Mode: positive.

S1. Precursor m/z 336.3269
58.065 Th / 328 [C3H8N+]
86.097 Th / 75 [C5H12N+]
95.086 Th / 45 [C7H11+]
97.065 Th / 65 [C6H9O+]
99.044 Th / 41
101.060 Th / 58
115.076 Th / 46
123.080 Th / 46
196.206 Th / 678 [C13H26N+]
336.326 Th / 999 [C22H42NO+ precursor]
Result: Ion formula probably C22H42NO+. This scan alone may not settle the call. Confidence 0.79. Observed at 8.4 min.

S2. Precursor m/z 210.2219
55.055 Th / 127 [C4H7+]
69.070 Th / 155 [C5H9+]
81.070 Th / 142 [C6H9+]
83.086 Th / 94 [C6H11+]
95.086 Th / 168 [C7H11+]
109.065 Th / 87
109.101 Th / 106 [C8H13+]
146.030 Th / 148
164.040 Th / 88
210.222 Th / 999 [C14H28N+ precursor]
Result: C14H28N+; most likely C14H27N as [M+H]+. No structure assigned. Confidence 0.81. Observed at 8.4 min.

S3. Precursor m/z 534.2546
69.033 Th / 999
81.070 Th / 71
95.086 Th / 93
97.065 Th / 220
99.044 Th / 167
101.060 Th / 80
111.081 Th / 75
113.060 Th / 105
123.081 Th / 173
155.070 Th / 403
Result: Ranked ion formulas (unconfirmed): C24H40NO12+, score 0.83. The first would be C24H36O12 as [M+NH4]+. If C24H40NO12+: fragments: 155.070 C8H11O3+, 113.060 C6H9O2+, 111.081 C7H11O+, 101.060 C5H9O2+, 99.044 C5H7O2+, 97.065 C6H9O+, 95.086 C7H11+, 81.070 C6H9+, 69.033 C4H5O+. Observed at 8.5 min.

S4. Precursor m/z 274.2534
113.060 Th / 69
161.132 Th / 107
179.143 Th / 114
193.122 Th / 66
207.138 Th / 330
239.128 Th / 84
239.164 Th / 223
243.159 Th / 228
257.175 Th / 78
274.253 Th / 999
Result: By mass alone: 161.132 C12H17+. Observed at 8.5 min.

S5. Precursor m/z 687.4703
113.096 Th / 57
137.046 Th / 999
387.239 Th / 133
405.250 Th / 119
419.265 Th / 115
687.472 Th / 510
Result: By mass alone: 137.046 C5H5N4O+, 113.096 C7H13O+. Ranked ion formulas (unconfirmed): C38H63N4O7+, score 0.25. Observed at 8.5 min.

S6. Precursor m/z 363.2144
57.070 Th / 155 [C4H9+]
69.070 Th / 236 [C5H9+]
81.070 Th / 226 [C6H9+]
83.086 Th / 245 [C6H11+]
95.086 Th / 267 [C7H11+]
97.101 Th / 228 [C7H13+]
109.101 Th / 174 [C8H13+]
127.112 Th / 314 [C8H15O+]
155.107 Th / 337 [C9H15O2+]
363.214 Th / 999 [C19H32NaO5+ precursor]
Result: Ion formula probably C19H32NaO5+. Another ion of the same compound would help confirm this. Confidence 0.84. Observed at 8.5 min.

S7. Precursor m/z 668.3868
81.070 Th / 313 [C6H9+]
85.029 Th / 217 [C4H5O2+]
91.039 Th / 232 [C3H7O3+]
95.086 Th / 373 [C7H11+]
109.101 Th / 199 [C8H13+]
135.117 Th / 207 [C10H15+]
217.195 Th / 859 [C16H25+]
235.206 Th / 999 [C16H27O+]
309.242 Th / 252 [C19H33O3+]
327.254 Th / 199 [C19H35O4+]
Result: Ion formula probably C31H58NO14+. Observed at 8.5 min.

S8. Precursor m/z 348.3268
70.065 Th / 303 [C4H8N+]
83.086 Th / 51 [C6H11+]
97.065 Th / 21 [C6H9O+]
97.101 Th / 25 [C7H13+]
111.081 Th / 52 [C7H11O+]
125.096 Th / 43
169.086 Th / 48
189.112 Th / 121
203.128 Th / 76
348.326 Th / 999 [C23H42NO+ precursor]
Result: Ion formula probably C23H42NO+. Confidence 0.77. Observed at 8.5 min.

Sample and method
Listed for the study as a whole: environmental samples, Synechococcus
Mass spectrometer: Q Exactive
Run details: material: Synechococcus algae extract only; method: positive mode, Q Exactive, MS2 DDA
Data set: DOM LCMS Interlab Ring Trial - Lab 2
Repository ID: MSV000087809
